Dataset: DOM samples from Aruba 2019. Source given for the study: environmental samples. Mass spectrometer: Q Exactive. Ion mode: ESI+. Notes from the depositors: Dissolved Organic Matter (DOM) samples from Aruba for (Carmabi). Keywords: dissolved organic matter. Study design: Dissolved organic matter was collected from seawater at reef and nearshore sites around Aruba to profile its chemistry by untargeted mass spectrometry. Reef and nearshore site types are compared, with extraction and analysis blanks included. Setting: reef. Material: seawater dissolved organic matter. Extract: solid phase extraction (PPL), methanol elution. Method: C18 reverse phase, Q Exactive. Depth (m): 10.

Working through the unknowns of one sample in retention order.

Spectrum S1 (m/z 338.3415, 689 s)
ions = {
    81.0706: (49, "C6H9+"),
    83.0862: (72, "C6H11+"),
    85.1017: (15, "C6H13+"),
    93.0704: (15, "C7H9+"),
    95.0860: (41, "C7H11+"),
    97.0655: (17, "C6H9O+"),
    97.1017: (79, "C7H13+"),
    100.0761: (19, "C5H10NO+"),
    107.0860: (20, "C8H11+"),
    109.1016: (26, "C8H13+"),
    111.0812: (25, "C7H11O+"),
    111.1172: (34, "C8H15+"),
    114.0916: (23, "C6H12NO+"),
    121.1017: (27, "C9H13+"),
    123.1172: (15, "C9H15+"),
    125.0966: (11, "C8H13O+"),
    125.1327: (9, "C9H17+"),
    128.1072: (16, "C7H14NO+"),
    135.1168: (31, "C10H15+"),
    139.1117: (8, "C9H15O+"),
    142.1227: (7, "C8H16NO+"),
    149.1329: (21, "C11H17+"),
    156.1386: (9, "C9H18NO+"),
    163.1483: (17, "C12H19+"),
    177.1644: (9, "C13H21+"),
    303.3053: (46, "C22H39+ (H2O + NH3 lost)"),
    321.3148: (54, "C22H41O+ (NH3 lost)"),
    338.3417: (100, "C22H44NO+ precursor")
}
Likely formula C22H43NO ([M+H]+, ion C22H44NO+). Likely class: Fatty Acyls.

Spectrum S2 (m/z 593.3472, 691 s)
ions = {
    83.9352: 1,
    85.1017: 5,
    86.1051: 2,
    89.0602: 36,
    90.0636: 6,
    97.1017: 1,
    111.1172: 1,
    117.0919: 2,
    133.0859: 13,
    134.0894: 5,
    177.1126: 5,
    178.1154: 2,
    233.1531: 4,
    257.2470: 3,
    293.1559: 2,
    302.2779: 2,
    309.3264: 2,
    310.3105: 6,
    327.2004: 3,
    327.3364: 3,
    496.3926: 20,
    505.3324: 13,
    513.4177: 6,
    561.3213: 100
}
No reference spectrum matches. No confident formula. Losses from the precursor: CH4O to 561.3213. Small ions: 133.0859 C6H13O3+, 89.0602 C4H9O2+. Possible markers: 89.0602 (polyethylene glycol unit).

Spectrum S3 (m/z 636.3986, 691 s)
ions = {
    85.1017: (18, "C6H13+"),
    87.0446: (14, "C4H7O2+"),
    89.0602: (100, "C4H9O2+"),
    97.0652: 2,
    97.1017: 4,
    99.0810: (4, "C6H11O+"),
    101.0964: 4,
    108.0863: 5,
    111.1173: 2,
    113.1327: 2,
    115.0757: (14, "C6H11O2+"),
    117.0913: (54, "C6H13O2+"),
    133.0860: (58, "C6H13O3+"),
    135.1015: 2,
    157.1215: 3,
    175.1330: (24, "C9H19O3+"),
    177.1120: (17, "C8H17O4+"),
    213.2219: 3,
    221.1389: (5, "C10H21O5+"),
    233.1747: (13, "C12H25O4+"),
    257.2473: (9, "C16H33O2+"),
    283.1757: 2,
    291.2169: 4,
    301.2737: (6, "C18H37O3+"),
    371.2278: (6, "C16H35O9+"),
    495.3899: 2,
    539.4164: (36, "C28H59O9+ (H3NO3S lost)"),
    556.4423: 18
}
Likely CCCCCCCCCCCCOCCOCCOCCOCCOCCOCCOCCOCCOS(=O)(=O)O or a close isomer (C28H58O12S, [M+NH4]+). Likely class: Organic sulfuric acids and derivatives.
Chance of each structure for C28H58O12S [M+NH4]+: CCCCCCCCCCCCOCCOCCOCCOCCOCCOCCOCCOCCOS(=O)(=O)O: 70% | something else: 30%

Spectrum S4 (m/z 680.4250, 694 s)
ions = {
    83.0864: 2,
    85.1017: (17, "C6H13+"),
    87.0444: (6, "C4H7O2+"),
    89.0603: (100, "C4H9O2+"),
    97.1015: (5, "C7H13+"),
    99.1174: 2,
    107.0704: 2,
    111.1171: (4, "C8H15+"),
    113.1327: 2,
    117.0913: (8, "C6H13O2+"),
    133.0860: (61, "C6H13O3+"),
    161.1175: 2,
    169.1948: 1,
    177.1120: (20, "C8H17O4+"),
    213.2207: 2,
    221.1384: (4, "C10H21O5+"),
    239.1502: 1,
    257.2476: (10, "C16H33O2+"),
    283.1752: 4,
    301.2743: (7, "C18H37O3+"),
    327.2027: 2,
    371.2262: 2,
    415.2523: 5,
    495.2636: 2,
    539.4169: 2,
    551.3275: 2,
    583.4414: (26, "C30H63O10+ (H3NO3S lost)"),
    600.4680: 19
}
[M+NH4]+ of C30H62O13S; a weak lead is CCCCCCCCCCCCOCCOCCOCCOCCOCCOCCOCCOCCOCCOS(=O)(=O)O or something close to it. Likely class: Organic sulfuric acids and derivatives.
Chance of each structure for C30H62O13S [M+NH4]+: CCCCCCCCCCCCOCCOCCOCCOCCOCCOCCOCCOCCOCCOS(=O)(=O)O: 54% | something else: 46%

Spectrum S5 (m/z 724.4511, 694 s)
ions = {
    85.1017: (15, "C6H13+"),
    87.0445: (10, "C4H7O2+"),
    89.0602: (100, "C4H9O2+"),
    97.1017: (4, "C7H13+"),
    99.1173: 3,
    111.1167: 3,
    117.0912: (10, "C6H13O2+"),
    128.9636: 2,
    131.0706: 3,
    133.0861: (56, "C6H13O3+"),
    134.0231: 2,
    159.0914: 2,
    175.0959: 2,
    177.1124: (18, "C8H17O4+"),
    182.1587: 2,
    213.2216: 3,
    221.1384: 3,
    236.7829: 2,
    257.2477: (9, "C16H33O2+"),
    301.2753: 4,
    459.2834: 3,
    539.8165: 2,
    591.6873: 2,
    597.6367: 2,
    627.4700: (15, "C32H67O11+ (H3NO3S lost)"),
    629.8175: 2,
    644.4936: 21,
    696.6807: 2
}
[M+NH4]+ of C32H66O14S; a weak lead is CCCCCCCCCCCCOCCOCCOCCOCCOCCOCCOCCOCCOCCOCCOS(=O)(=O)O or something close to it. Likely class: Organic sulfuric acids and derivatives.
Chance of each structure for C32H66O14S [M+NH4]+: CCCCCCCCCCCCOCCOCCOCCOCCOCCOCCOCCOCCOCCOCCOS(=O)(=O)O: 66% | something else: 34%

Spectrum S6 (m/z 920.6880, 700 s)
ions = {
    85.1018: (16, "C6H13+"),
    87.0448: (15, "C4H7O2+"),
    89.0602: (100, "C4H9O2+"),
    91.0577: 7,
    97.1019: (9, "C7H13+"),
    133.0862: (52, "C6H13O3+"),
    177.1126: (11, "C8H17O4+"),
    519.7766: 6,
    554.4061: 6,
    570.7787: 6,
    840.3385: 7,
    854.3728: 7
}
[M+NH4]+ of C46H94O16; a weak lead is CCCCCCCCCCCCCCCCOCCOCCOCCOCCOCCOCCOCCOCCOCCOCCOCCOCCOCCOCCOCCO or something close to it. Likely class: Organooxygen compounds.
Chance of each structure for C46H94O16 [M+NH4]+: CCCCCCCCCCCCCCCCOCCOCCOCCOCCOCCOCCOCCOCCOCCOCCOCCOCCOCCOCCOCCO: 37% | something else: 63%

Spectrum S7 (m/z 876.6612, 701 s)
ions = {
    83.0860: (6, "C6H11+"),
    85.1019: (17, "C6H13+"),
    87.0447: (16, "C4H7O2+"),
    89.0603: (100, "C4H9O2+"),
    97.1015: (6, "C7H13+"),
    111.1170: (4, "C8H15+"),
    117.0910: (12, "C6H13O2+"),
    124.8981: 2,
    131.0701: 2,
    133.0861: (54, "C6H13O3+"),
    137.8481: 2,
    177.1125: (16, "C8H17O4+"),
    221.1393: 3,
    288.1179: 2,
    453.7874: 3,
    551.8497: 3,
    656.0463: 3
}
[M+NH4]+ of C44H90O15; a weak lead is CCCCCCCCCCCCCCCCOCCOCCOCCOCCOCCOCCOCCOCCOCCOCCOCCOCCOCCOCCO or something close to it. Likely class: Organooxygen compounds.
Chance of each structure for C44H90O15 [M+NH4]+: CCCCCCCCCCCCCCCCOCCOCCOCCOCCOCCOCCOCCOCCOCCOCCOCCOCCOCCOCCO: 43% | something else: 57%

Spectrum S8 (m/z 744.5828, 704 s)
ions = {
    82.9246: 4,
    85.1018: (13, "C6H13+"),
    87.0446: (6, "C4H7O2+"),
    89.0603: (100, "C4H9O2+"),
    97.1015: (7, "C7H13+"),
    117.0913: (6, "C6H13O2+"),
    133.0861: (53, "C6H13O3+"),
    135.9640: 5,
    168.9276: 6,
    177.1124: (15, "C8H17O4+"),
    354.4160: 5,
    415.4650: 5,
    420.7985: 6,
    429.3872: 6,
    467.8164: 6
}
[M+NH4]+ of C38H78O12; a weak lead is CCCCCCCCCCCCCCCCOCCOCCOCCOCCOCCOCCOCCOCCOCCOCCOCCO or something close to it. Likely class: Organooxygen compounds.
Chance of each structure for C38H78O12 [M+NH4]+: CCCCCCCCCCCCCCCCOCCOCCOCCOCCOCCOCCOCCOCCOCCOCCOCCO: 61% | something else: 39%

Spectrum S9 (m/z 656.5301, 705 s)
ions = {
    83.0863: (6, "C6H11+"),
    85.1019: (16, "C6H13+"),
    87.0448: (6, "C4H7O2+"),
    89.0602: 100,
    97.1017: (8, "C7H13+"),
    111.1171: (6, "C8H15+"),
    117.0913: (9, "C6H13O2+"),
    117.1418: 3,
    131.0705: 3,
    133.0862: 52,
    177.1120: 13,
    221.1390: 3,
    234.1675: 3,
    313.3095: (5, "C20H41O2+"),
    357.3389: 3,
    415.2537: 3,
    575.3378: 3,
    639.5027: 4
}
[M+NH4]+ of C34H70O10; a weak lead is CCCCCCCCCCCCCCCCOCCOCCOCCOCCOCCOCCOCCOCCOCCO or something close to it. Likely class: Organooxygen compounds.
Chance of each structure for C34H70O10 [M+NH4]+: CCCCCCCCCCCCCCCCOCCOCCOCCOCCOCCOCCOCCOCCOCCO: 67% | something else: 33%

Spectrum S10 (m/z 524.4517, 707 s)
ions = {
    82.8657: 1,
    83.0860: 4,
    85.1016: (16, "C6H13+"),
    87.0444: 2,
    89.0602: 100,
    97.1016: (5, "C7H13+"),
    99.1170: 1,
    107.0705: 2,
    111.1170: 3,
    117.0916: 3,
    133.0860: 56,
    151.0967: 1,
    177.1123: 14,
    195.1232: 4,
    221.1387: 2,
    221.1748: 1,
    239.1496: 3,
    269.2838: 2,
    283.1750: (14, "C12H27O7+"),
    313.3100: 7,
    357.3381: 3,
    371.1652: 1,
    419.3720: 1,
    507.4251: (22, "C28H59O7+ (NH3 lost)")
}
[M+NH4]+ of C28H58O7; a weak lead is CCCCCCCCCCCCCCCCOCCOCCOCCOCCOCCOCCO or something close to it. Likely class: Organooxygen compounds.
Chance of each structure for C28H58O7 [M+NH4]+: CCCCCCCCCCCCCCCCOCCOCCOCCOCCOCCOCCO: 57% | something else: 43%

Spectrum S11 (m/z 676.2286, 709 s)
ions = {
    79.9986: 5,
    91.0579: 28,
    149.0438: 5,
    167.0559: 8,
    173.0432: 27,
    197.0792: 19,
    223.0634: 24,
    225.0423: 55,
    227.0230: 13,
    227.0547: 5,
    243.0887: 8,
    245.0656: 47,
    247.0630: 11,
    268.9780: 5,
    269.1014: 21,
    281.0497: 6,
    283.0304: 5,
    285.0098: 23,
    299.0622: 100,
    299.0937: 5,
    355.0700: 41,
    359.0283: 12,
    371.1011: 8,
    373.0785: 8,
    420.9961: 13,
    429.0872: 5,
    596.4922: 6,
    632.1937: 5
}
Likely siloxane background ion.

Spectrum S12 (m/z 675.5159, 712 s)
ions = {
    81.0705: (2, "C6H9+"),
    83.0861: (1, "C6H11+"),
    95.0862: (1, "C7H11+"),
    97.1017: (1, "C7H13+"),
    105.0703: (1, "C8H9+"),
    109.1016: (1, "C8H13+"),
    121.1018: (1, "C9H13+"),
    123.1173: (1, "C9H15+"),
    263.2371: (1, "C18H31O+"),
    321.2398: (12, "C18H34NaO3+"),
    335.2203: (1, "C18H32NaO4+"),
    377.2666: (11, "C21H38NaO4+"),
    561.4174: 1,
    675.5173: (100, "C39H72NaO7+ precursor")
}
Best ion formula, uncertain: C39H72NaO7+.

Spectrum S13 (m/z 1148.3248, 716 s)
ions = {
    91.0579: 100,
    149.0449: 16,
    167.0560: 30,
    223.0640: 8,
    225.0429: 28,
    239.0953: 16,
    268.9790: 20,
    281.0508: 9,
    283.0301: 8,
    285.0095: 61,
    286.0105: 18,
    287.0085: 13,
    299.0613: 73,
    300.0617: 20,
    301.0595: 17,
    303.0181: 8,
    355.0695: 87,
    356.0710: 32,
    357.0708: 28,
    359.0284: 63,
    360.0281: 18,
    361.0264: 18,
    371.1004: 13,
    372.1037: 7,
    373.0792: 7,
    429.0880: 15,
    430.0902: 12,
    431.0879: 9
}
Likely siloxane background ion.

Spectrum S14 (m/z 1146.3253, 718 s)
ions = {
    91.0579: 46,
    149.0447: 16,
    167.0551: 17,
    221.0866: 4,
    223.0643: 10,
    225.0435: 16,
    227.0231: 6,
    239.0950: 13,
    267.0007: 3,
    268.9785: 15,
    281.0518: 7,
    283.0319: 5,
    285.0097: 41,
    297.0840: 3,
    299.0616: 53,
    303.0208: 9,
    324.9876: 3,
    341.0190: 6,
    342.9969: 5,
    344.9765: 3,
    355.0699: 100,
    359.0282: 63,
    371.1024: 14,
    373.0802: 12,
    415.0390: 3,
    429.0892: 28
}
Likely siloxane background ion.

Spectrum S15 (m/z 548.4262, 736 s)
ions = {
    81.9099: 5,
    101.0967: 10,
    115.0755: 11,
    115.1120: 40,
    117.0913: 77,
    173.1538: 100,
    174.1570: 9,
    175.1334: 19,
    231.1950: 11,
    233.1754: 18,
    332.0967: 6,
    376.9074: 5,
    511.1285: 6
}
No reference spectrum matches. Formula candidates: C28H58N3O7+ (score 0.21, explains 78%). Small ions: 173.1538 C10H21O2+, 117.0913 C6H13O2+, 115.1120 C7H15O+, 115.0755 C6H11O2+, 101.0967 C6H13O+.

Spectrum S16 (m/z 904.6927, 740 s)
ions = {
    78.9131: 2,
    83.0862: (6, "C6H11+"),
    85.1017: (13, "C6H13+"),
    87.0445: (18, "C4H7O2+"),
    89.0602: (100, "C4H9O2+"),
    97.1017: (8, "C7H13+"),
    110.0359: 2,
    111.1172: (7, "C8H15+"),
    117.0915: (13, "C6H13O2+"),
    131.0705: (5, "C6H11O3+"),
    133.0860: (54, "C6H13O3+"),
    177.1122: (14, "C8H17O4+"),
    635.3855: 3,
    707.6191: 3
}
Likely formula C46H94O15 ([M+NH4]+, ion C46H98NO15+). Likely class: Organooxygen compounds.
Chance of each structure for C46H94O15 [M+NH4]+: CCCCCCCCCCCCCCCCCCOCCOCCOCCOCCOCCOCCOCCOCCOCCOCCOCCOCCOCCOCCO: 48% | something else: 52%

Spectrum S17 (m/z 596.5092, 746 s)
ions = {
    83.0862: (5, "C6H11+"),
    85.1017: (19, "C6H13+"),
    87.0446: (4, "C4H7O2+"),
    89.0603: 100,
    91.9532: 3,
    97.1018: (10, "C7H13+"),
    107.0715: 3,
    117.0907: (6, "C6H13O2+"),
    133.0860: 61,
    177.1124: 16,
    221.1392: 5,
    283.1746: 4,
    327.2024: (7, "C14H31O8+"),
    341.3407: 6,
    385.3666: 5,
    424.1400: 4,
    470.0458: 3,
    529.1403: 3,
    579.4808: 10
}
[M+NH4]+ of C32H66O8; a weak lead is CCCCCCCCCCCCCCCCCCOCCOCCOCCOCCOCCOCCOCCO or something close to it. Likely class: Organooxygen compounds.
Chance of each structure for C32H66O8 [M+NH4]+: CCCCCCCCCCCCCCCCCCOCCOCCOCCOCCOCCOCCOCCO: 65% | something else: 35%

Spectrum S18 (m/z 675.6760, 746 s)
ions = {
    81.0705: (18, "C6H9+"),
    83.0862: (25, "C6H11+"),
    85.1018: (5, "C6H13+"),
    93.0703: (4, "C7H9+"),
    95.0860: (17, "C7H11+"),
    97.0653: (7, "C6H9O+"),
    97.1017: (25, "C7H13+"),
    100.0762: (9, "C5H10NO+"),
    107.0860: (6, "C8H11+"),
    109.1016: (12, "C8H13+"),
    111.0806: (6, "C7H11O+"),
    111.1171: (13, "C8H15+"),
    114.0918: (9, "C6H12NO+"),
    121.1016: (11, "C9H13+"),
    123.1170: (7, "C9H15+"),
    125.0961: (6, "C8H13O+"),
    128.1071: (5, "C7H14NO+"),
    135.1169: (13, "C10H15+"),
    137.1327: (4, "C10H17+"),
    139.1117: (4, "C9H15O+"),
    142.1229: (5, "C8H16NO+"),
    149.1323: (12, "C11H17+"),
    163.1484: (8, "C12H19+"),
    177.1638: 3,
    303.3045: (22, "C22H39+"),
    321.3153: (30, "C22H41O+"),
    338.3417: (100, "C22H44NO+"),
    349.2349: 25
}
Tentatively the lipid FA 22:1 amide (C22H43NO, [2M+H]+). This ion alone may not settle the call.

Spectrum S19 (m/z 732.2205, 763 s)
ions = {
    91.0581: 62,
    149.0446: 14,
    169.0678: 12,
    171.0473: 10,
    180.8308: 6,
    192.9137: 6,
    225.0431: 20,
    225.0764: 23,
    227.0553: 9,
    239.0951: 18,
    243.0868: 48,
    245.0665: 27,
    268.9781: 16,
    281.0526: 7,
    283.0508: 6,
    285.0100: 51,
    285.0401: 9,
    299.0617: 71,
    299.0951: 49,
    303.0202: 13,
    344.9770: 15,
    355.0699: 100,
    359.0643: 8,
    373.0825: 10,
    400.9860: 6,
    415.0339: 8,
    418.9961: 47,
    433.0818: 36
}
Likely siloxane background ion. This scan alone may not settle the call.
